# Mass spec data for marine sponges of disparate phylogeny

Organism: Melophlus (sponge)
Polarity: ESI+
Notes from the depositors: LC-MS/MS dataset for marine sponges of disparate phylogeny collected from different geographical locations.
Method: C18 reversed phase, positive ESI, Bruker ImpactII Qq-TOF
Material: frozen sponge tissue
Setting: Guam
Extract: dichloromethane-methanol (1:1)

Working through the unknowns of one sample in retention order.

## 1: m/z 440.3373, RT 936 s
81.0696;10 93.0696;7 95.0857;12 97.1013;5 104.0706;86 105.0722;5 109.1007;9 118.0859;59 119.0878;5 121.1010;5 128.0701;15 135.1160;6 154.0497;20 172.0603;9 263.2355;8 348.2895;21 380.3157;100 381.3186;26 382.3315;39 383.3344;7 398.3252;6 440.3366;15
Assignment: Best ion formula, uncertain: C25H46NO5+. (p = 0.75).
Annotated peaks: 440.3366 = C25H46NO5+ (precursor) | 398.3252 = C23H44NO4+ | 382.3315 = C23H44NO3+ | 380.3157 = C23H42NO3+ | 348.2895 = C22H38NO2+ | 263.2355 = C18H31O+ | 172.0603 = C7H10NO4+ | 154.0497 = C7H8NO3+ | 135.1160 = C10H15+ | 128.0701 = C6H10NO2+ | 121.1010 = C9H13+ | 118.0859 = C5H12NO2+ | 109.1007 = C8H13+ | 104.0706 = C4H10NO2+ | 97.1013 = C7H13+ | 95.0857 = C7H11+ | 93.0696 = C7H9+ | 81.0696 = C6H9+

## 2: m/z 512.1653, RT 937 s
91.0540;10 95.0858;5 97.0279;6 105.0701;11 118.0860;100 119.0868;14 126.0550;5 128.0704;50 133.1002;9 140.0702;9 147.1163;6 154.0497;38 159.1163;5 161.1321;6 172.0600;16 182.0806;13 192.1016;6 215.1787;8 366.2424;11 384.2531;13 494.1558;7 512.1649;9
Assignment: By mass alone: 161.1321 C12H17+, 159.1163 C12H15+, 147.1163 C11H15+, 133.1002 C10H13+, 118.0860 C5H12NO2+, 105.0701 C8H9+, 95.0858 C7H11+, 91.0540 C7H7+.

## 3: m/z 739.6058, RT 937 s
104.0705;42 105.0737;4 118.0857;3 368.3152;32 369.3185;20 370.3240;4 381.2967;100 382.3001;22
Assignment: Composition C42H84NaO8+; not identified further. A better scan would help confirm this.

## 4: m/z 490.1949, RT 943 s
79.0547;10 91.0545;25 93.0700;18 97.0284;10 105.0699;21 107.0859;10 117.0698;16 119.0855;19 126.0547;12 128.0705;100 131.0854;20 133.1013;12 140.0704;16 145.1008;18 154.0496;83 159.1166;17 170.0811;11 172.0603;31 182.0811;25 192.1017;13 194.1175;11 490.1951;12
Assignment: By mass alone: 159.1166 C12H15+, 145.1008 C11H13+, 133.1013 C10H13+, 131.0854 C10H11+, 119.0855 C9H11+, 117.0698 C9H9+, 107.0859 C8H11+, 105.0699 C8H9+, 93.0700 C7H9+, 91.0545 C7H7+, 79.0547 C6H7+. Often a marker: 91.0545 (benzyl or tropylium); isomers are possible. Tentative formulas, best first: C27H28N3O6+ (100% of fragment height).

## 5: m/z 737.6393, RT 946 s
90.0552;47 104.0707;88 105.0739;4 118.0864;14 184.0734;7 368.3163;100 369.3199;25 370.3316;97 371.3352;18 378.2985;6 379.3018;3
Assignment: By mass alone: 118.0864 C5H12NO2+, 104.0707 C4H10NO2+, 90.0552 C3H8NO2+.

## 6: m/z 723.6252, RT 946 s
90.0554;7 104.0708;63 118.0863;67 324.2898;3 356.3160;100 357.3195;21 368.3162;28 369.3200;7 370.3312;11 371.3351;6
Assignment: By mass alone: 118.0863 C5H12NO2+, 104.0708 C4H10NO2+, 90.0554 C3H8NO2+.

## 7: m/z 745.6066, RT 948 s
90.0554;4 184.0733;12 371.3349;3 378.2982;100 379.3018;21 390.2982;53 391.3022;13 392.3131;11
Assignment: Tentative formulas, best first: C45H81N2O6+ (96% of fragment height).

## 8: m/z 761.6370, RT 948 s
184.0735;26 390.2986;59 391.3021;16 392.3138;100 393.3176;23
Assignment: Likely formula C22H43NO3 ([2M+Na]+, ion C44H86N2NaO6+). This ion alone may not settle the call. (p = 0.89)
